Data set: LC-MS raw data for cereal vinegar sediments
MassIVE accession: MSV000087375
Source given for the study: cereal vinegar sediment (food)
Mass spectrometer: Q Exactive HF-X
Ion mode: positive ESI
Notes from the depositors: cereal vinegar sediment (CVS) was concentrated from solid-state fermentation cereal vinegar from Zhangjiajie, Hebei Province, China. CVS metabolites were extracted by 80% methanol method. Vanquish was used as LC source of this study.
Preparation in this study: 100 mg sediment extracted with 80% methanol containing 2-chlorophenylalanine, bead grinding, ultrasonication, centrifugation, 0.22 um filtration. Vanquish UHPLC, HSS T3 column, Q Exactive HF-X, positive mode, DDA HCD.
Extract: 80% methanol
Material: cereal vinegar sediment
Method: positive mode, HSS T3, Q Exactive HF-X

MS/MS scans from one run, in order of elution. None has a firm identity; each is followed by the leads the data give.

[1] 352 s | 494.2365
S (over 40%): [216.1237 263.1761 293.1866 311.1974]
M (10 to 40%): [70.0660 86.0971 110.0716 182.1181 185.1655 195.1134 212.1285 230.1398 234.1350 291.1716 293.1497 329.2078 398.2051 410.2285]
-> Fragments with one fitting formula: 110.0716 C5H8N3+, 86.0971 C5H12N+, 70.0660 C4H8N+. Formula: undetermined. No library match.

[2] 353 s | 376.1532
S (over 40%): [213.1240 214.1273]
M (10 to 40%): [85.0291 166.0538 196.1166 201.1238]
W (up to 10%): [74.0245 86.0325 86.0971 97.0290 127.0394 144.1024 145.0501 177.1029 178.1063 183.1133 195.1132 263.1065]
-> Fragments with one fitting formula: 144.1024 C7H14NO2+, 86.0971 C5H12N+, 85.0291 C4H5O2+. Ranked ion formulas (unconfirmed): C15H26N3O6S+ (90% of fragment height). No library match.

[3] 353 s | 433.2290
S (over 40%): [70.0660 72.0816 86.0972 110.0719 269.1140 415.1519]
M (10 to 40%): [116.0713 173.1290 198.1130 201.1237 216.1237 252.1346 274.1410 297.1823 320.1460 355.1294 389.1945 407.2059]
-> Best ion formula, uncertain: C18H33N4O8+. Estimated probability 0.54.
Possible structures for C18H32N4O8 [M+H]+ (probability): O=C(O)CN1CCCN(CC(=O)O)CCN(CC(=O)O)CCCN(CC(=O)O)CC1, p=38%; other, p=62%
Peaks: 389.1945 = C17H29N2O8+; 320.1460 = C12H22N3O7+; 297.1823 = C15H25N2O4+; 274.1410 = C11H20N3O5+; 269.1140 = C12H17N2O5+; 252.1346 = C12H18N3O3+; 216.1237 = C10H18NO4+; 201.1237 = C9H17N2O3+; 198.1130 = C10H16NO3+; 173.1290 = C8H17N2O2+; 116.0713 = C5H10NO2+; 110.0719 = C5H8N3+; 86.0972 = C5H12N+; 72.0816 = C4H10N+; 70.0660 = C4H8N+

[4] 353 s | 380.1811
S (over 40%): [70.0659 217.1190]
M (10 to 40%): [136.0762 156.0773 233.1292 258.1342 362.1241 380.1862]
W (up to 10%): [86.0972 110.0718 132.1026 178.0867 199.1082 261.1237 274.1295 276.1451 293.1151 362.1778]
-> Ranked ion formulas (unconfirmed): C18H26N3O6+ (89% of fragment height). If right, neutral C18H25N3O6, [M+H]+. If C18H26N3O6+: peaks explained: 274.1295 C12H20NO6+, 261.1237 C14H17N2O3+, 258.1342 C12H20NO5+, 233.1292 C13H17N2O2+, 217.1190 C9H17N2O4+, 199.1082 C9H15N2O3+, 156.0773 C6H10N3O2+, 136.0762 C8H10NO+, 110.0718 C5H8N3+, 86.0972 C5H12N+, 70.0659 C4H8N+. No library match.

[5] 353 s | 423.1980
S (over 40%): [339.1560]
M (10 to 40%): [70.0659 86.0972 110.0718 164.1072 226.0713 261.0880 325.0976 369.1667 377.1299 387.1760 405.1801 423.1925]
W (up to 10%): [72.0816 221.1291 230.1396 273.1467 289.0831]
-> Fragments with one fitting formula: 110.0718 C5H8N3+, 86.0972 C5H12N+, 72.0816 C4H10N+, 70.0659 C4H8N+. Formula: undetermined. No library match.

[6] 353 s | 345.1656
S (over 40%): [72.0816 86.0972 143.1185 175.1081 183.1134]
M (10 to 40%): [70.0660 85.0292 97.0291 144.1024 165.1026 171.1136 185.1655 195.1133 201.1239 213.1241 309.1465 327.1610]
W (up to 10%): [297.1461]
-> Neutral losses: 2 H2O to 309.1465, C5H8O4 to 213.1241, C6H10O5 to 183.1134, C6H12O6 to 165.1026. Ranked ion formulas (unconfirmed): C15H25N2O7+ (97% of fragment height). If right, neutral C15H24N2O7, [M+H]+. If C15H25N2O7+: fragments: 309.1465 C15H21N2O5+, 297.1461 C14H21N2O5+, 213.1241 C10H17N2O3+, 201.1239 C9H17N2O3+, 195.1133 C10H15N2O2+, 185.1655 C10H21N2O+, 183.1134 C9H15N2O2+, 175.1081 C7H15N2O3+, 171.1136 C8H15N2O2+, 165.1026 C9H13N2O+, 144.1024 C7H14NO2+, 143.1185 C7H15N2O+, 97.0291 C5H5O2+, 86.0972 C5H12N+, 85.0292 C4H5O2+, 72.0816 C4H10N+, 70.0660 C4H8N+. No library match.

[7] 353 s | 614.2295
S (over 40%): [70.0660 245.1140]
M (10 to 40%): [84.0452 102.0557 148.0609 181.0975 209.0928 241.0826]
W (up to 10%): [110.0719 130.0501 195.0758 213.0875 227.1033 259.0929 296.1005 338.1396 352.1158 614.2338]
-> Fragments with one fitting formula: 148.0609 C5H10NO4+, 102.0557 C4H8NO2+, 84.0452 C4H6NO+, 70.0660 C4H8N+. Formula: undetermined. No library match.

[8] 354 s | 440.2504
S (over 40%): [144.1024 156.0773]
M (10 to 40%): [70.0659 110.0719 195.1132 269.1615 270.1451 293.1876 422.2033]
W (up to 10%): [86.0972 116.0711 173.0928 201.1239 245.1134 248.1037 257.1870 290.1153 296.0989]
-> C20H34N5O6+; most likely C20H33N5O6 as [M+H]+. No structure assigned. Estimated probability 0.82.
Peaks: 293.1876 = C16H25N2O3+; 270.1451 = C12H20N3O4+; 269.1615 = C12H21N4O3+; 257.1870 = C13H25N2O3+; 248.1037 = C12H14N3O3+; 245.1134 = C10H17N2O5+; 201.1239 = C9H17N2O3+; 195.1132 = C10H15N2O2+; 173.0928 = C7H13N2O3+; 156.0773 = C6H10N3O2+; 144.1024 = C7H14NO2+; 116.0711 = C5H10NO2+; 110.0719 = C5H8N3+; 86.0972 = C5H12N+; 70.0659 = C4H8N+

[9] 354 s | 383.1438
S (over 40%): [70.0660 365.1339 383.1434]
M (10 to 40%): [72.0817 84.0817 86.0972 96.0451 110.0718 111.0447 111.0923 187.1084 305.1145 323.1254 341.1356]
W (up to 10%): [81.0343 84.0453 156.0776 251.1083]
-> Neutral losses: H2O to 365.1339, C2H2O to 341.1356, C2H4O2 to 323.1254. Fragments with one fitting formula: 156.0776 C6H10N3O2+, 111.0923 C6H11N2+, 111.0447 C6H7O2+, 110.0718 C5H8N3+, 96.0451 C5H6NO+, 86.0972 C5H12N+, 84.0817 C5H10N+, 84.0453 C4H6NO+, 81.0343 C5H5O+, 70.0660 C4H8N+. Formula: undetermined. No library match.

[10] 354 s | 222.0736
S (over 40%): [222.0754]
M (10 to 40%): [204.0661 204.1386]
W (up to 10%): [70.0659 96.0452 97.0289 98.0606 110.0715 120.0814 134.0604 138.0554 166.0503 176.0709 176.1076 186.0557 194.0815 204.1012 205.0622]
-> Fragments with one fitting formula: 138.0554 C7H8NO2+, 120.0814 C8H10N+, 110.0715 C5H8N3+, 98.0606 C5H8NO+, 97.0289 C5H5O2+, 96.0452 C5H6NO+, 70.0659 C4H8N+. Formula: undetermined. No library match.

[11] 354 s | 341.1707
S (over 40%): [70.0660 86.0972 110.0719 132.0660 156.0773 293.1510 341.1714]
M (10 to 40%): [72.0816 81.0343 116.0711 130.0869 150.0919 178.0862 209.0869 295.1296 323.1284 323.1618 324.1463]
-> C16H25N2O6+; most likely C16H24N2O6 as [M+H]+. No structure assigned. Estimated probability 0.79.
Peaks: 341.1714 = C16H25N2O6+ (precursor); 324.1463 = C16H22NO6+; 323.1618 = C16H23N2O5+; 295.1296 = C14H19N2O5+; 293.1510 = C15H21N2O4+; 178.0862 = C10H12NO2+; 150.0919 = C9H12NO+; 132.0660 = C5H10NO3+; 130.0869 = C6H12NO2+; 116.0711 = C5H10NO2+; 86.0972 = C5H12N+; 81.0343 = C5H5O+; 72.0816 = C4H10N+; 70.0660 = C4H8N+

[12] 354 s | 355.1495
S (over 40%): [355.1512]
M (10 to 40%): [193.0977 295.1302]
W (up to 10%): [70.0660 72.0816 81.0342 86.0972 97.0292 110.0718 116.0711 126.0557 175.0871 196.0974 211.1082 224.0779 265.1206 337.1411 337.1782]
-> Best ion formula, uncertain: C16H23N2O7+. A better scan would help confirm this. Estimated probability 0.89.
Peaks: 355.1512 = C16H23N2O7+ (precursor); 337.1411 = C16H21N2O6+; 295.1302 = C14H19N2O5+; 224.0779 = C7H14NO7+; 211.1082 = C10H15N2O3+; 196.0974 = C10H14NO3+; 193.0977 = C10H13N2O2+; 175.0871 = C10H11N2O+; 126.0557 = C6H8NO2+; 116.0711 = C5H10NO2+; 97.0292 = C5H5O2+; 86.0972 = C5H12N+; 81.0342 = C5H5O+; 72.0816 = C4H10N+; 70.0660 = C4H8N+

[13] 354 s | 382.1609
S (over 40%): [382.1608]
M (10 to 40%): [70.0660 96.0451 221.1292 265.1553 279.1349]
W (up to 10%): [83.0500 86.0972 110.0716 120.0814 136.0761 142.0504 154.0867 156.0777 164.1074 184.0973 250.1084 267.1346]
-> Ranked ion formulas (unconfirmed): C17H24N3O7+ (96% of fragment height). If right, neutral C17H23N3O7, [M+H]+. If C17H24N3O7+: assigned ions: 279.1349 C14H19N2O4+, 267.1346 C13H19N2O4+, 265.1553 C14H21N2O3+, 250.1084 C13H16NO4+, 221.1292 C12H17N2O2+, 184.0973 C9H14NO3+, 164.1074 C10H14NO+, 156.0777 C6H10N3O2+, 154.0867 C8H12NO2+, 142.0504 C6H8NO3+, 136.0761 C8H10NO+, 120.0814 C8H10N+, 110.0716 C5H8N3+, 96.0451 C5H6NO+, 86.0972 C5H12N+, 83.0500 C5H7O+, 70.0660 C4H8N+. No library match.

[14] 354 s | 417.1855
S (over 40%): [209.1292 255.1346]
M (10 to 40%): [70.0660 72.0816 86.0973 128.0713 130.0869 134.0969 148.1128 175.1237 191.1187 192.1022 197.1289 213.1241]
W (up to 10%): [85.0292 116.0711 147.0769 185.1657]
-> Neutral losses: C6H10O5 to 255.1346. Fragments with one fitting formula: 148.1128 C10H14N+, 147.0769 C5H11N2O3+, 134.0969 C9H12N+, 130.0869 C6H12NO2+, 128.0713 C6H10NO2+, 116.0711 C5H10NO2+, 86.0973 C5H12N+, 85.0292 C4H5O2+, 72.0816 C4H10N+, 70.0660 C4H8N+. Ranked ion formulas (unconfirmed): C18H29N2O9+ (97% of fragment height). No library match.

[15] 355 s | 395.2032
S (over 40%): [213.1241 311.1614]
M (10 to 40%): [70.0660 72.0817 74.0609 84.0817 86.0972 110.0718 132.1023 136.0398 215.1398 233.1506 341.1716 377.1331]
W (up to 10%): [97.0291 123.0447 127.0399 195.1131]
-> Neutral losses: C6H10O5 to 233.1506, C6H12O6 to 215.1398. Fragments with one fitting formula: 132.1023 C6H14NO2+, 127.0399 C6H7O3+, 123.0447 C7H7O2+, 110.0718 C5H8N3+, 97.0291 C5H5O2+, 86.0972 C5H12N+, 74.0609 C3H8NO+, 72.0817 C4H10N+, 70.0660 C4H8N+. Ranked ion formulas (unconfirmed): C17H35N2O4S2+ (83% of fragment height); C17H27N6O5+ (88% of fragment height). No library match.
